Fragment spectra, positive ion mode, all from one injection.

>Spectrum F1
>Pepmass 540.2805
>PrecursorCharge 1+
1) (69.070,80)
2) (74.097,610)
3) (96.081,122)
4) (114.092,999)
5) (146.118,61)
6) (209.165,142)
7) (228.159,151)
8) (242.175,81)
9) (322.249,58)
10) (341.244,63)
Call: Small ions: 146.118 C7H16NO2+, 114.092 C6H12NO+, 96.081 C6H10N+, 74.097 C4H12N+, 69.070 C5H9+. Observed at 389 s.

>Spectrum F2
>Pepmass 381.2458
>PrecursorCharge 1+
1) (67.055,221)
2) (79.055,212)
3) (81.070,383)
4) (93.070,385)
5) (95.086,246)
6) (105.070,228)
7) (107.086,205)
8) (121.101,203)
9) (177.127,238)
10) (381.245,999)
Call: Small ions: 121.101 C9H13+, 107.086 C8H11+, 105.070 C8H9+, 95.086 C7H11+, 93.070 C7H9+, 81.070 C6H9+, 79.055 C6H7+, 67.055 C5H7+. Observed at 389 s.

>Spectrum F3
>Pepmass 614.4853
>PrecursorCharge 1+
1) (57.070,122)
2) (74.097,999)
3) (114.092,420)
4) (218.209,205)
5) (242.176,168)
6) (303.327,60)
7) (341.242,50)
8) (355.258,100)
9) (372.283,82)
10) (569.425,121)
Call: Small ions: 114.092 C6H12NO+, 74.097 C4H12N+, 57.070 C4H9+. Observed at 387 s.

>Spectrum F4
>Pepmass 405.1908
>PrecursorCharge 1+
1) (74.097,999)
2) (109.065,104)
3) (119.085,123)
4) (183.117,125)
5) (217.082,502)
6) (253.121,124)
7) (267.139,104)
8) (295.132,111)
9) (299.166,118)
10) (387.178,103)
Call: C22H29O7+; most likely C22H28O7 as [M+H]+. No structure assigned. Much of the strong signal is not assigned to this ion. Observed at 388 s.

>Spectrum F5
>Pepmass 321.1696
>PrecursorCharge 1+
1) (96.081,151)
2) (114.092,999)
3) (159.080,151) "C11H11O+"
4) (171.116,149) "C13H15+"
5) (173.096,162) "C12H13O+"
6) (215.107,206) "C14H15O2+"
7) (215.143,163) "C15H19O+"
8) (257.153,155)
9) (275.164,160)
10) (303.158,161)
Call: C18H25O5+; most likely C18H24O5 as [M+H]+. No structure assigned. Observed at 386 s.
Candidates for C18H24O5 [M+H]+, with the chance of each: CC(=O)OC1C=C(C)CCC2OC2(C)CC2OC(=O)C3(CC3)C12 0.20; COC(=O)C(=O)OC1(C)CCC(C(C)C)=CC2=C(C)C(=O)CC21 0.03; something else 0.77

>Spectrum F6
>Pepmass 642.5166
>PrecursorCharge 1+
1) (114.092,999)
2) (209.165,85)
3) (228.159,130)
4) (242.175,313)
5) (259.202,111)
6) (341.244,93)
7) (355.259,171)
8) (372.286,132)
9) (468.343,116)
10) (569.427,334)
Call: Small ions: 114.092 C6H12NO+. Observed at 386 s.

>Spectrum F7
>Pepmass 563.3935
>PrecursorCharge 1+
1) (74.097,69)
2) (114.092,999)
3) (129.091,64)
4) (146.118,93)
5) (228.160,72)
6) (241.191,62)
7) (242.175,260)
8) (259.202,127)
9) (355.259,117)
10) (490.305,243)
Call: Small ions: 146.118 C7H16NO2+, 129.091 C7H13O2+, 114.092 C6H12NO+, 74.097 C4H12N+. Observed at 391 s.

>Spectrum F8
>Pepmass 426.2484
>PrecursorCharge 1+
1) (57.071,100) "C4H9+"
2) (74.097,999) "C4H12N+"
3) (75.101,23)
4) (114.092,168) "C6H12NO+"
5) (115.095,88)
6) (217.005,223)
7) (229.160,23)
8) (285.152,23)
9) (303.334,39)
10) (317.176,26)
Call: Best ion formula, uncertain: C22H36NO7+. A better scan would help confirm this. Observed at 385 s.

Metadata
Source given for the study: environmental samples
Acquired on: Q Exactive
Preparation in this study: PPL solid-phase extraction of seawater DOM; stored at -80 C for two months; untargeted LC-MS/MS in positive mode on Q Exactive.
Setting: CTD cast seawater
Material: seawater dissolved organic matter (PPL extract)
Method: LC-MS/MS positive mode, Q Exactive
Title: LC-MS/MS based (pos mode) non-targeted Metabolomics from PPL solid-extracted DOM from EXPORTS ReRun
